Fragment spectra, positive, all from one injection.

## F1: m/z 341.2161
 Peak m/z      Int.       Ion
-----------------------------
   85.029       100 C4H5O2+
   89.061        23 C4H9O2+
   97.030        26 C5H5O2+
  103.077        36 C5H11O2+
  126.023        23
  127.039        47 C6H7O3+
  133.088        18
  144.067        17
  145.050        58 C6H9O4+
  162.076        39
Which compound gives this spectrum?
Tentatively COCCOCCOCCOCCOCCOCCOCCO (C15H32O8, [M+H]+). A better scan would help confirm this. Retention 17 s.
Possible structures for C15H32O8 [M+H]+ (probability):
- COCCOCCOCCOCCOCCOCCOCCO: 0.60
- other: 0.40

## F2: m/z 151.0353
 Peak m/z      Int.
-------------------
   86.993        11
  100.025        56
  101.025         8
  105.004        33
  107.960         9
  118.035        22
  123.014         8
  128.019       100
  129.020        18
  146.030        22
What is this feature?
Likely magnesium adduct ion: MgC5H7N2O2+. Retention 18 s.

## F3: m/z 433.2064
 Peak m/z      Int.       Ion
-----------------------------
   83.050         7  C5H7O+
  111.044        15 C6H7O2+
  127.075         5 C7H11O2+
  129.055         3
  155.070       100
  156.074        10
  173.081        21
  217.107        15 C10H17O5+
  389.180         8 C18H29O9+ loss of C2H4O
  433.206        34 C20H33O10+ precursor
What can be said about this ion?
Tentatively 1,4,7,14,17,20-hexaoxacyclohexacosane-8,13,21,26-tetrone, O=C1CCCCC(=O)OCCOCCOC(=O)CCCCC(=O)OCCOCCO1 (C20H32O10, [M+H]+). Retention 8 s.
Possible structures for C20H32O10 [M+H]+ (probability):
- 1,4,7,14,17,20-hexaoxacyclohexacosane-8,13,21,26-tetrone, O=C1CCCCC(=O)OCCOCCOC(=O)CCCCC(=O)OCCOCCO1: 0.67
- other: 0.33

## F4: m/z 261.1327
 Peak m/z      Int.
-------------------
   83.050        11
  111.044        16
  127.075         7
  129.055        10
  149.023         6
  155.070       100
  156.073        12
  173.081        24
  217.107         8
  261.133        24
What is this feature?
Likely magnesium adduct ion: MgC12H19N3O2+. Retention 3 s.

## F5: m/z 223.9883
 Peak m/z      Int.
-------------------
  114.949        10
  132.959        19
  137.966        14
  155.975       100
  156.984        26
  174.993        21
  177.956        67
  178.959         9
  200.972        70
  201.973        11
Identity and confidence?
Likely inorganic or metal-containing ion. Retention 12 s.

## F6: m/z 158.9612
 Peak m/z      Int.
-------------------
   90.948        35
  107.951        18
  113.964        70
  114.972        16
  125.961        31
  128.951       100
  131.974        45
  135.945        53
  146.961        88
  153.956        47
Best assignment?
Likely inorganic or metal-containing ion. Retention 13 s.

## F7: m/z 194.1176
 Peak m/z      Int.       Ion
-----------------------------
   89.060        12
  126.972         5
  135.044        52 C8H7O2+ loss of C3H9N
  136.048         5
  142.978         6
  149.961        13
  170.973         9
  172.978         7
  188.924        20
  194.117       100 C11H16NO2+ precursor
Annotation?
Tentative composition C11H16NO2+. Retention 10 s.

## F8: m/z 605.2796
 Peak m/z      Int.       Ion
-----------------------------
   83.050         6  C5H7O+
  111.045        22 C6H7O2+
  155.070       100
  173.084        52
  217.107        46 C10H17O5+
  237.957         6
  271.191         6 C15H27O4+
  324.378         7
  488.463         7
  548.870         7
What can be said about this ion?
Tentative composition C28H45O14+. Retention 7 s.

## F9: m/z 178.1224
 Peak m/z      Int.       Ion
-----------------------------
   91.055        13 C7H7+ loss of C4H9NO
  119.049        48 C8H7O+ loss of C3H9N
  120.054         4
  132.959         4
  141.961         3
  155.975        16
  156.977         2
  172.953         5
  174.985        10
  178.122       100 C11H16NO+ precursor
Annotation?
Composition C11H16NO+; not identified further. A better scan would help confirm this. Retention 13 s.

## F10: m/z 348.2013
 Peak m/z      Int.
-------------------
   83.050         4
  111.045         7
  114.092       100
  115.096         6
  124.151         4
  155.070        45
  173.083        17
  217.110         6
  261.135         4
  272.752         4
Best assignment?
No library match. Tentative formulas, best first: C16H30NO7+, score 0.67. Assuming C16H30NO7+: peaks explained: 261.135 C12H21O6+, 111.045 C6H7O2+, 83.050 C5H7O+. Retention 7 s.

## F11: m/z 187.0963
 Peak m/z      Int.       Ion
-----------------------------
   83.050        19  C5H7O+
   85.030        63 C4H5O2+
   88.023        49
   99.044        45 C5H7O2+ loss of C4H8O2
  111.044        39 C6H7O2+ loss of C3H8O2
  129.055        25 C6H9O3+ loss of C3H6O
  145.049        17 C6H9O4+ loss of C3H6
  155.070       100
  171.065        18 C8H11O4+ loss of CH4
  187.096        84 C9H15O4+ precursor
What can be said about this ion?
C9H15O4+; most likely C9H14O4 as [M+H]+. No structure assigned. Retention 6 s.
Possible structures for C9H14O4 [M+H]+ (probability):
- 4-(1-methoxyethoxy)-2,5-dimethylfuran-3-one, COC(C)OC1=C(C)OC(C)C1=O: 0.16
- other: 0.84

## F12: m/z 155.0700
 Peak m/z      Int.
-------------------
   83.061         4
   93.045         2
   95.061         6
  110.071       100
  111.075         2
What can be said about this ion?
C8H11O3+; most likely C8H10O3 as [M+H]+. No structure assigned. A better scan would help confirm this. Retention 17 s.
Possible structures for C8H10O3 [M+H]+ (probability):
- Hydroxytyrosol, OCCc1ccc(O)c(O)c1: 0.26
- other: 0.74

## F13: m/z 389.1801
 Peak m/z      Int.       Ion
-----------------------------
   83.050         8  C5H7O+
  111.044        15 C6H7O2+
  129.055         7 C6H9O3+
  149.023        50 C8H5O3+
  155.070       100
  156.073        10
  173.081        33
  217.107        18 C10H17O5+
  345.154         6 C16H25O8+ loss of C2H4O
  389.180        39 C18H29O9+ precursor
Annotation?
Tentatively 1,4,7,14,17-pentaoxacyclotricosane-8,13,18,23-tetrone, O=C1CCCCC(=O)OCCOC(=O)CCCCC(=O)OCCOCCO1 (C18H28O9, [M+H]+). Retention 2 s.
Possible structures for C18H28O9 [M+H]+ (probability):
- 1,4,7,14,17-pentaoxacyclotricosane-8,13,18,23-tetrone, O=C1CCCCC(=O)OCCOC(=O)CCCCC(=O)OCCOCCO1: 0.65
- other: 0.35

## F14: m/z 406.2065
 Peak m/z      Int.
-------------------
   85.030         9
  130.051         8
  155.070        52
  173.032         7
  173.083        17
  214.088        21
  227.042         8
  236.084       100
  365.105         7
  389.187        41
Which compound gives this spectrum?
Tentative composition C18H32NO9+. A better scan would help confirm this. Much of the strong signal is not assigned to this ion. Retention 17 s.

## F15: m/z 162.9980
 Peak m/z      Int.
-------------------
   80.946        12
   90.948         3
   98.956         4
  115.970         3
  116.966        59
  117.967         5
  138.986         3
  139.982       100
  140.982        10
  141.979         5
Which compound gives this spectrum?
Likely inorganic or metal-containing ion. Retention 14 s.

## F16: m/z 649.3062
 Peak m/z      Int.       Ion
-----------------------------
   83.050         7  C5H7O+
  111.044        12 C6H7O2+
  127.077         5 C7H11O2+
  129.056         5 C6H9O3+
  155.070       100
  156.076         8
  173.081        22
  217.107        31 C10H17O5+
  605.291         6
  649.305        19 C30H49O15+ precursor
Annotation?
Tentative composition C30H49O15+. Retention 4 s.
Possible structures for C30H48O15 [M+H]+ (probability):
- O=C1CCCCC(=O)OCCOCCOC(=O)CCCCC(=O)OCCOCCOC(=O)CCCCC(=O)OCCOCCO1 (in silico): 0.22
- other: 0.78

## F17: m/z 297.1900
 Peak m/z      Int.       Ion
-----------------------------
   89.061        51 C4H9O2+
  103.076       100 C5H11O2+
  133.088        28
  147.103         8 C7H15O3+
  186.224        10
  246.889         9
  252.852         9
  253.166        36 C11H25O6+ loss of C2H4O
  265.905         9
  275.867         9
Identity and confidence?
C13H29O7+; most likely C13H28O7 as [M+H]+. No structure assigned. A better scan would help confirm this. Retention 10 s.
Possible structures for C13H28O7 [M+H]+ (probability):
- hexaethylene glycol monomethyl ether, COCCOCCOCCOCCOCCOCCO: 0.45
- other: 0.55

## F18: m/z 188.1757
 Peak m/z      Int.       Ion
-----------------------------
   84.081         4 C5H10N+
   86.097         5 C5H12N+
  100.076       100 C5H10NO+ loss of C4H12N2
  101.079         7
  114.092         6 C6H12NO+ loss of C3H10N2
  117.102        15 C5H13N2O+ loss of C4H9N
  166.002         6
  171.149        39 C9H19N2O+ loss of NH3
  184.012        33
  188.176        27 C9H22N3O+ precursor
Which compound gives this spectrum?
Tentatively N1-Acetylspermidine, CC(=O)NCCCNCCCCN or a related isomer (C9H21N3O, [M+H]+). Retention 19 s.
Possible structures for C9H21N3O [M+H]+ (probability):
- N1-Acetylspermidine, CC(=O)NCCCNCCCCN: 0.19
- other: 0.81

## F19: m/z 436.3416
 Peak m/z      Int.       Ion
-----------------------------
  111.045         8 C6H7O2+
  149.023       100 C8H5O3+
  150.028         6
  155.070        41
  156.076        15
  157.076         9
  158.079         4
  167.036        16 C8H7O4+
  173.083        17
  174.086         4
Which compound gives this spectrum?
C26H46NO4+; most likely C26H42O4 as [M+NH4]+. No structure assigned. A better scan would help confirm this. Retention 12 s.
Possible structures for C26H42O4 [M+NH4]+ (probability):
- Dinonyl phthalate, CCCCCCCCCOC(=O)c1ccccc1C(=O)OCCCCCCCCC: 0.07
- dinonan-2-yl benzene-1,3-dicarboxylate, CCCCCCCC(C)OC(=O)c1cccc(C(=O)OC(C)CCCCCCC)c1: 0.03
- other: 0.90

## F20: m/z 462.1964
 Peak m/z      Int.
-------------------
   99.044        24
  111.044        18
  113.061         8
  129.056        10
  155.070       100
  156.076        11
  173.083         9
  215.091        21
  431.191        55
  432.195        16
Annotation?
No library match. Tentative formulas, best first: C18H33NNaO11+, score 0.11. Retention 4 s.

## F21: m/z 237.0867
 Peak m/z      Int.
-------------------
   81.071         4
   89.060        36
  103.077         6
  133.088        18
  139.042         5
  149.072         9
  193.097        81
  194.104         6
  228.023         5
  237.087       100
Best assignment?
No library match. Tentative formulas, best first: C11H13N2O4+, score 0.89. If right, neutral C11H12N2O4, [M+H]+. Assuming C11H13N2O4+: peaks explained: 193.097 C10H13N2O2+, 149.072 C8H9N2O+, 89.060 C4H9O2+, 81.071 C6H9+. Neutral losses: CO2 to 193.097. Retention 8 s.

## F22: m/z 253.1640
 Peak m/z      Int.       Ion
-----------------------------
   85.102         9  C6H13+
   89.060        75 C4H9O2+
   95.087         5  C7H11+
  103.076       100 C5H11O2+
  104.080         5
  133.086        32
  147.103        14 C7H15O3+
  149.071        16
  197.119         5
  253.168         9 C11H25O6+ precursor
What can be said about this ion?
Likely 2,5,8,11,14-Pentaoxahexadecan-16-ol, COCCOCCOCCOCCOCCO (C11H24O6, [M+H]+). Retention 5 s.
Possible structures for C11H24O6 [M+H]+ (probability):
- 2,5,8,11,14-Pentaoxahexadecan-16-ol, COCCOCCOCCOCCOCCO: 0.86
- other: 0.14

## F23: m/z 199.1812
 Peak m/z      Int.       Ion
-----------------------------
   83.050         8  C5H7O+
   83.086        13  C6H11+
  100.076        69 C5H10NO+ loss of C6H13N
  111.044        30
  114.057        20
  114.092        45 C6H12NO+ loss of C5H11N
  116.145         9 C7H18N+ loss of C4H5NO
  129.056        10
  155.070        78
  199.181       100 C11H23N2O+ precursor
What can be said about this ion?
Tentative composition C11H23N2O+. A better scan would help confirm this. Retention 7 s.

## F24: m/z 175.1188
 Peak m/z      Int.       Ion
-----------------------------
  100.076       100 C5H10NO+ loss of CH5N3O
  112.087         5 C5H10N3+ loss of CH5NO2
  113.071         6 C5H9N2O+ loss of CH6N2O
  114.092        69
  115.099        79
  116.071        37 C5H10NO2+ loss of CH5N3
  130.097        13 C5H12N3O+ loss of CH3NO
  158.092        12 C6H12N3O2+ loss of NH3
  159.076         8
  175.118        58 C6H15N4O2+ precursor
Which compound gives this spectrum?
Tentatively Arginine, NC(N)=NCCCC(N)C(=O)O (C6H14N4O2, [M+H]+). Retention 18 s.
Possible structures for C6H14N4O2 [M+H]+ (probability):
- Arginine, NC(N)=NCCCC(N)C(=O)O: 0.64
- other: 0.36

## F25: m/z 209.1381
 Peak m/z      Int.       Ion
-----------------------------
   89.060        64 C4H9O2+
   90.064         3
  103.076       100 C5H11O2+
  104.080         8
  121.087         2
  133.087        18
  147.102         6 C7H15O3+ loss of C2H6O2
  165.114         3
  207.147         2
  209.141         8 C9H21O5+ precursor
Identity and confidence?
Likely COCCOCCOCCOCCO (C9H20O5, [M+H]+). Retention 5 s.
Possible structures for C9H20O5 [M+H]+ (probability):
- COCCOCCOCCOCCO: 0.71
- other: 0.29

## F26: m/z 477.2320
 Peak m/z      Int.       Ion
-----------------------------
   83.050         7  C5H7O+
  111.044        19 C6H7O2+
  127.077         4
  129.056         4 C6H9O3+
  137.061         3
  155.070       100
  156.075         4
  173.081        28
  217.107        23 C10H17O5+
  389.185         8 C18H29O9+ loss of C4H8O2
What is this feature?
C22H37O11+; most likely C22H36O11 as [M+H]+. No structure assigned. Retention 5 s.
Possible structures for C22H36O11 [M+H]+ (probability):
- O=C1CCCCC(=O)OCCOCCOC(=O)CCCCC(=O)OCCOCCOCCO1 (in silico): 0.20
- other: 0.80

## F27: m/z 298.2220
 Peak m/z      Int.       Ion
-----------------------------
   89.061        13 C4H9O2+
   92.925         2
  103.077        15 C5H11O2+
  133.087         4
  136.062       100
  137.066         5
  163.044         2
  166.986         3
  214.965         4
  253.165         3
Best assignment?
Tentative composition C13H32NO6+. A better scan would help confirm this. Retention 16 s.

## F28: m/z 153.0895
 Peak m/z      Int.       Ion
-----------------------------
   82.054         2
   82.067         2
   83.061         5
   84.069         2
   94.054         6
  110.072       100
  111.046         3
  111.081         8 C7H11O+ loss of C2H2O
  126.043         9
  153.089         5
What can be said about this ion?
C9H13O2+; most likely C9H12O2 as [M+H]+. No structure assigned. Retention 6 s.
Possible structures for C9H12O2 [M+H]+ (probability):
- 3,5-Dimethoxytoluene, COc1cc(C)cc(OC)c1: 0.18
- Trimethylhydroquinone, Cc1cc(O)c(C)c(C)c1O: 0.07
- 4-methyl-2-propylcyclopent-4-ene-1,3-dione, CCCC1C(=O)C=C(C)C1=O: 0.07
- 1-(5-methoxycyclohexa-1,4-dien-1-yl)ethanone, COC1=CCC=C(C(C)=O)C1: 0.05
- other: 0.63

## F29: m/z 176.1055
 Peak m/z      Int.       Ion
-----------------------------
   82.053        31
   94.054        17
   95.061        16
  108.070        22
  134.048        12
  134.071        51
  135.079       100 C9H11O+ loss of C2H3N
  149.071        15
  159.056        11
  176.106        75 C11H14NO+ precursor
Best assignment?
Tentative composition C11H14NO+. A better scan would help confirm this. Retention 4 s.

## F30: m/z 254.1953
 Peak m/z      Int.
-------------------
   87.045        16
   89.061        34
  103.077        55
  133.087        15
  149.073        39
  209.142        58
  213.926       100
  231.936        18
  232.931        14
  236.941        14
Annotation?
Tentative composition C11H28NO5+. Much of the strong signal is not assigned to this ion. Retention 15 s.

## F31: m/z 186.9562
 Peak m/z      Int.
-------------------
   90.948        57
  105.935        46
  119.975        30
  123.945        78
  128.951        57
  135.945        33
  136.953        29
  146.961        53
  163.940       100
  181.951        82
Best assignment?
Likely inorganic or metal-containing ion. Retention 12 s.

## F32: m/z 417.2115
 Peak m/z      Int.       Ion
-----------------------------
   83.050        12  C5H7O+
  101.060        12 C5H9O2+
  111.044        34 C6H7O2+
  129.055        23 C6H9O3+
  155.070       100
  156.076         9
  173.081        82
  217.107        52 C10H17O5+
  345.154        19 C16H25O8+ loss of C4H8O
  417.212        33 C20H33O9+ precursor
Annotation?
C20H33O9+; most likely C20H32O9 as [M+H]+. No structure assigned. Retention 4 s.
Possible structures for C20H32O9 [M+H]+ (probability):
- O=C1CCCCC(=O)OCCOCCOC(=O)CCCCC(=O)OCCCCO1 (in silico): 0.12
- CC1CCOC(=O)CCCCC(=O)OCCOCCOC(=O)CCCCC(=O)O1 (in silico): 0.03
- other: 0.85

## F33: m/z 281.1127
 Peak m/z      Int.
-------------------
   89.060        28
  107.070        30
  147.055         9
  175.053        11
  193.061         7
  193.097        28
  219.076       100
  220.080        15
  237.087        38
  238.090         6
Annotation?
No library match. Tentative formulas, best first: C13H17N2O5+, score 0.64. If right, neutral C13H16N2O5, [M+H]+. Assuming C13H17N2O5+: main product ions: 237.087 C11H13N2O4+, 219.076 C11H11N2O3+, 193.097 C10H13N2O2+, 193.061 C9H9N2O3+, 147.055 C8H7N2O+, 107.070 C4H11O3+, 89.060 C4H9O2+. Retention 3 s.

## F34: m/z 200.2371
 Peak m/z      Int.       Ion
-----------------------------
  114.092         2
  116.144         8 C7H18N+ loss of C6H12
  128.143        17 C8H18N+ loss of C5H12
  128.951         5
  146.961         4
  155.975         5
  158.961         2
  177.956         3
  194.943         4
  200.237       100 C13H30N+ precursor
Annotation?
Tentative composition C13H30N+. A better scan would help confirm this. Retention 11 s.

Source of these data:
Species: Homo sapiens
MS platform: Q Exactive
Study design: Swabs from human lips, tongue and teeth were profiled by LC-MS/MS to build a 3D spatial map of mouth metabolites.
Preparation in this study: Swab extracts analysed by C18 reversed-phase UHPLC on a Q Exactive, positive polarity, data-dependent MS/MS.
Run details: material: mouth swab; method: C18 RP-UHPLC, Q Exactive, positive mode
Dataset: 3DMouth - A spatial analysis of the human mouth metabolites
